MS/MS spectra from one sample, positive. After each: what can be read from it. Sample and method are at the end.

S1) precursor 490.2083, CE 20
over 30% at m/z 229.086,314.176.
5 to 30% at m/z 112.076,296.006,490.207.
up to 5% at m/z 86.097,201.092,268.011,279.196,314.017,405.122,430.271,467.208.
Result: Tentative composition C25H32NO9+.
Peaks:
- 490.207 = C25H32NO9+ precursor
- 314.176 = C19H24NO3+
- 229.086 = C14H13O3+
- 112.076 = C6H10NO+

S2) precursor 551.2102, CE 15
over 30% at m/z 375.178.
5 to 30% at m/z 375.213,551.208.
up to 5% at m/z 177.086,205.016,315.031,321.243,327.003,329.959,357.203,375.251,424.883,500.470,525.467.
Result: Likely formula C25H36O12 ([M+Na]+, ion C25H36NaO12+).
Peaks:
- 551.208 = C25H36NaO12+ precursor
- 375.178 = C19H28NaO6+

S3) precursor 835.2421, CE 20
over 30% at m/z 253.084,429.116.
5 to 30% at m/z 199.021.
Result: Tentative composition C40H44NaO18+.
Peaks:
- 429.116 = C20H22NaO9+
- 253.084 = C14H14NaO3+
- 199.021 = C6H8NaO6+

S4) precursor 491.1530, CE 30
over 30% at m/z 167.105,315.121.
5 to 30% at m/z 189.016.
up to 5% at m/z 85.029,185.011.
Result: [M+Na]+ of C22H28O11; a weak lead is CCC(CCC(C)=O)COC(=O)c1ccccc1C(=O)OC1OC(C(=O)O)C(O)C(O)C1O or something close to it. Class: Organooxygen compounds.
Peaks:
- 315.121 = C16H20NaO5+
- 189.016 = C8H6NaO4+
- 167.105 = C8H16NaO2+
Candidates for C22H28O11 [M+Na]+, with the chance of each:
- CCC(CCC(C)=O)COC(=O)c1ccccc1C(=O)OC1OC(C(=O)O)C(O)C(O)C1O: 0.40
- other: 0.60

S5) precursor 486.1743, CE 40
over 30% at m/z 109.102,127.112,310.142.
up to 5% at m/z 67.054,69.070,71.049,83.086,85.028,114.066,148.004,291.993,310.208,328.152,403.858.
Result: Tentative composition C23H29NNaO9+. Another ion of the same compound would help confirm this.
Peaks:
- 310.142 = C17H21NNaO3+
- 127.112 = C8H15O+
- 109.102 = C8H13+

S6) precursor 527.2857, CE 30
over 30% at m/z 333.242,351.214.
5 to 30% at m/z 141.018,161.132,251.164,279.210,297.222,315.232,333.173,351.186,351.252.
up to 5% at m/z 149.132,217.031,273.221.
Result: Likely formula C27H42O10 ([M+H]+, ion C27H43O10+). Class: Steroids and steroid derivatives.
Peaks:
- 333.242 = C21H33O3+
- 315.232 = C21H31O2+
- 297.222 = C21H29O+
- 279.210 = C21H27+
- 273.221 = C19H29O+
- 251.164 = C15H23O3+
- 161.132 = C12H17+
- 149.132 = C11H17+
- 141.018 = C6H5O4+
Candidates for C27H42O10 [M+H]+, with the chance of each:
- CC12CC(=O)C3C(CCC4CC(OC5OC(C(=O)O)C(O)C(O)C5O)CCC43C)C1CCC2C(O)CO: 0.15
- CC12CCC(OC3OC(C(=O)O)C(O)C(O)C3O)CC1CCC1C2CCC2(C)C1CCC2(O)C(=O)CO: 0.07
- other: 0.78

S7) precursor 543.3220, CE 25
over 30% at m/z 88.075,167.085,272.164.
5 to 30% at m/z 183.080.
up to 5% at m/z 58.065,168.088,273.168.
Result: Tentative composition C34H43N2O4+. Class: Benzene and substituted derivatives.
Peaks:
- 272.164 = C17H22NO2+
- 183.080 = C13H11O+
- 167.085 = C13H11+
- 88.075 = C4H10NO+

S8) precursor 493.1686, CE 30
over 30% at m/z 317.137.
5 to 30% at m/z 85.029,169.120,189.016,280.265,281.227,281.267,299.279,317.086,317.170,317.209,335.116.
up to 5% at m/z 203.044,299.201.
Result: Likely formula C22H30O11 ([M+Na]+, ion C22H30NaO11+).
Peaks:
- 317.137 = C16H22NaO5+
- 317.086 = C11H18NaO9+
- 189.016 = C8H6NaO4+
- 169.120 = C8H18NaO2+
- 85.029 = C4H5O2+

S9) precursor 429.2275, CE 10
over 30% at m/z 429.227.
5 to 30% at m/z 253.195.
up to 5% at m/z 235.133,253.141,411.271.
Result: Tentative composition C25H33O6+.
Peaks:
- 429.227 = C25H33O6+ precursor
- 253.195 = C19H25+
- 235.133 = C14H19O3+

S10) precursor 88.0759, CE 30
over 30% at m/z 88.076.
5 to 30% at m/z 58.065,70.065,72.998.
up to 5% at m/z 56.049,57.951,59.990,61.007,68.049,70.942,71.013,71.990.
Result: Likely formula C4H9NO ([M+H]+, ion C4H10NO+). This scan alone may not settle the call.
Peaks:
- 88.076 = C4H10NO+ precursor
- 70.065 = C4H8N+
- 58.065 = C3H8N+
- 56.049 = C3H6N+
Candidates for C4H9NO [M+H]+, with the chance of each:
- Morpholine, C1COCCN1: 0.26
- Dimethylacetamide, CC(=O)N(C)C: 0.13
- other: 0.61

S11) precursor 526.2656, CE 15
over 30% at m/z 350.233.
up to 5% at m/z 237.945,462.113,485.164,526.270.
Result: Tentative composition C26H40NO10+. This scan alone may not settle the call.
Peaks:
- 526.270 = C26H40NO10+ precursor
- 350.233 = C20H32NO4+

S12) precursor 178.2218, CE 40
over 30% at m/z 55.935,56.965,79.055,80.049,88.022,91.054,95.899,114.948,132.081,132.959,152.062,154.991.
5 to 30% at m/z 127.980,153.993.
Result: No formula scored well. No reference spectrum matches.

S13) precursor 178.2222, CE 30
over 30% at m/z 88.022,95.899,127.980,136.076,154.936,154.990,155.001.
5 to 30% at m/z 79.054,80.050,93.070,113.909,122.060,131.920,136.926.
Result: No formula scored well. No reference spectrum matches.

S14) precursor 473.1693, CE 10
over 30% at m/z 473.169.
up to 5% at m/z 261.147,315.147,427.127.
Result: Tentative composition C25H26N2NaO6+.
Peaks:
- 473.169 = C25H26N2NaO6+ precursor
- 427.127 = C23H20N2NaO5+
- 315.147 = C19H20N2NaO+

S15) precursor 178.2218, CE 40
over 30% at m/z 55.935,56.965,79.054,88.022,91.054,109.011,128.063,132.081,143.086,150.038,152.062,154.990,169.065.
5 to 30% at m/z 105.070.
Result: No formula scored well. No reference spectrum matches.

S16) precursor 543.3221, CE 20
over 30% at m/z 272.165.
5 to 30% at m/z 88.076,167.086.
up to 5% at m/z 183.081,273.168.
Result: Tentative composition C34H43N2O4+. Class: Benzene and substituted derivatives.
Peaks:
- 272.165 = C17H22NO2+
- 167.086 = C13H11+
- 88.076 = C4H10NO+

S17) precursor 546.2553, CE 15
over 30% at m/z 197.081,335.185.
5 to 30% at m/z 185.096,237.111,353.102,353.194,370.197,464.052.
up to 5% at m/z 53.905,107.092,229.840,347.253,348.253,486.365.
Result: Likely formula C25H36O12 ([M+NH4]+, ion C25H40NO12+). This scan alone may not settle the call.
Peaks:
- 348.253 = C21H34NO3+
- 335.185 = C19H27O5+
- 197.081 = C10H13O4+
- 185.096 = C13H13O+

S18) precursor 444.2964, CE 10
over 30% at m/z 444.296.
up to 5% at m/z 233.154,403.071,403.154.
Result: Tentative composition C23H42NO7+. This scan alone may not settle the call.

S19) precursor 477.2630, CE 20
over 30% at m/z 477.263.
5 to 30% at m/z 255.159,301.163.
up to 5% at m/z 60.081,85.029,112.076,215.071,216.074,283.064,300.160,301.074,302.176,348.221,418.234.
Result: Low-mass fragments fit 112.076 C6H10NO+, 85.029 C4H5O2+, 60.081 C3H10N+. No formula scored well. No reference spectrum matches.

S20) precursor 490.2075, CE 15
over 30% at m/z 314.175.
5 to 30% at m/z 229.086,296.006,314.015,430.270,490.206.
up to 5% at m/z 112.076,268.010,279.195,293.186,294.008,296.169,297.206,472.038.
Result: Tentative composition C25H32NO9+.
Peaks:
- 490.206 = C25H32NO9+ precursor
- 314.175 = C19H24NO3+
- 279.195 = C17H27O3+
- 229.086 = C14H13O3+
- 112.076 = C6H10NO+

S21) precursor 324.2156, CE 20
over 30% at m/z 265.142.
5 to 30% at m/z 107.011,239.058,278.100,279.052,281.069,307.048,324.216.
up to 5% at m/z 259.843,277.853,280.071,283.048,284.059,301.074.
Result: Tentative composition C18H30NO4+.

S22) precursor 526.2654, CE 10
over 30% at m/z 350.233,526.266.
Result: Tentative composition C26H40NO10+. This scan alone may not settle the call.
Peaks:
- 526.266 = C26H40NO10+ precursor
- 350.233 = C20H32NO4+

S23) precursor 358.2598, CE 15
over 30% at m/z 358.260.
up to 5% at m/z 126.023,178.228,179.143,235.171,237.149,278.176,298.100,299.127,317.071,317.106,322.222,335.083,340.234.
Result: Tentative composition C19H36NO5+. This scan alone may not settle the call.

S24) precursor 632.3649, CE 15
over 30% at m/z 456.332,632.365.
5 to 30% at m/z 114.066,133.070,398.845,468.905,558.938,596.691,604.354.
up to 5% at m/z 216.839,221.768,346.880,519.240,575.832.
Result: Mass differences fit C6H8O6 to 456.332. Low-mass fragments fit 114.066 C4H8N3O+. No formula scored well. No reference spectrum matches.

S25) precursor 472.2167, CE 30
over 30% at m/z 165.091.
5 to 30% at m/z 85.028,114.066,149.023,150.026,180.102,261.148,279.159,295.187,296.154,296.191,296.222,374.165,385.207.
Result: Tentative composition C22H34NO10+. Another ion of the same compound would help confirm this.
Peaks:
- 296.222 = C17H30NO3+
- 279.159 = C16H23O4+
- 261.148 = C16H21O3+
- 180.102 = C10H14NO2+
- 165.091 = C10H13O2+
- 149.023 = C8H5O3+
- 85.028 = C4H5O2+

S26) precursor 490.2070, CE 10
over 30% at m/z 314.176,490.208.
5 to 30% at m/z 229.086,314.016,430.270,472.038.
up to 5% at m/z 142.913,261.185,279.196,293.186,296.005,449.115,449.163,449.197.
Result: Likely formula C25H31NO9 ([M+H]+, ion C25H32NO9+). This scan alone may not settle the call.
Peaks:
- 490.208 = C25H32NO9+ precursor
- 314.176 = C19H24NO3+
- 229.086 = C14H13O3+
Candidates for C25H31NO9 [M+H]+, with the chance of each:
- COc1cc(C=CC=CC=CC(=O)N2CCCCC2)ccc1OC1OC(C(=O)O)C(O)C(O)C1O (in silico): 0.12
- other: 0.88

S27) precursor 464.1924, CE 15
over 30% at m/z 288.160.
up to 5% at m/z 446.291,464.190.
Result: Tentative composition C23H30NO9+.
Peaks:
- 464.190 = C23H30NO9+ precursor
- 288.160 = C17H22NO3+
Candidates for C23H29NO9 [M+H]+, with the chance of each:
- CN1CCC23c4c5ccc(O)c4OC2C(OC2OC(C(=O)O)C(O)C(O)C2O)CCC3C1C5: 0.26
- other: 0.74

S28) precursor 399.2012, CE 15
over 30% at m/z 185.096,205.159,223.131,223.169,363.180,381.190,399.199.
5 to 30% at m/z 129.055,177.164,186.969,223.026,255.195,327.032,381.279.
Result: Tentative composition C20H31O8+. This scan alone may not settle the call.
Peaks:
- 399.199 = C20H31O8+ precursor
- 363.180 = C20H27O6+
- 255.195 = C15H27O3+
- 223.169 = C14H23O2+
- 205.159 = C14H21O+
- 185.096 = C13H13O+
- 177.164 = C13H21+
- 129.055 = C6H9O3+

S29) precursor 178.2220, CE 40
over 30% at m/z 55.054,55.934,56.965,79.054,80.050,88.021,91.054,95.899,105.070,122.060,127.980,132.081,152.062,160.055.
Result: No formula scored well. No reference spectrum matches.

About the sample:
Study organism: Homo sapiens
Data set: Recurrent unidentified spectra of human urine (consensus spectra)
